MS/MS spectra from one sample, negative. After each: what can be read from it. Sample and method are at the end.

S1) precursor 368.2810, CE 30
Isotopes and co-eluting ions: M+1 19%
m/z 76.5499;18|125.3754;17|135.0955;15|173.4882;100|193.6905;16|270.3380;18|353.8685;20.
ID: Ion formula probably C21H38NO4-. A better scan would help confirm this. Some main peaks are unassigned, so the spectrum may be mixed. Eluted at 3.9 min.

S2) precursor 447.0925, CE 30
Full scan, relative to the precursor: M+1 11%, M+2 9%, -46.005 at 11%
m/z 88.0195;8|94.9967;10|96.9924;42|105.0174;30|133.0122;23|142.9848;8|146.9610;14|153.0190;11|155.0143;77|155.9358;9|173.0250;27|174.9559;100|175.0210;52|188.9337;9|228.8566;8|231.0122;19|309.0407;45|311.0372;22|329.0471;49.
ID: Reads as inorganic or metal-containing ion. A better scan would help confirm this. Estimated probability 0.78. Eluted at 3.9 min.

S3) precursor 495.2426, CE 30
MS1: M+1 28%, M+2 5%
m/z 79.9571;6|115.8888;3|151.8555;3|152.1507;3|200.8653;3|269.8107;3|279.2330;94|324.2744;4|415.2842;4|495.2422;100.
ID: Candidate ion formulas, none certain: C26H39O7S- (58% of fragment height). Top candidate: [M-H]- of C26H40O7S. Eluted at 3.9 min.

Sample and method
Sample origin: Helicoverpa armigera
Instrument: Thermo Fusion Tribrid Orbitrap
Time: late response (48 h)
Material: whole larvae
Method: negative mode
Treatment: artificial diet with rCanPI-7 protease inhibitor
Medium: artificial diet
This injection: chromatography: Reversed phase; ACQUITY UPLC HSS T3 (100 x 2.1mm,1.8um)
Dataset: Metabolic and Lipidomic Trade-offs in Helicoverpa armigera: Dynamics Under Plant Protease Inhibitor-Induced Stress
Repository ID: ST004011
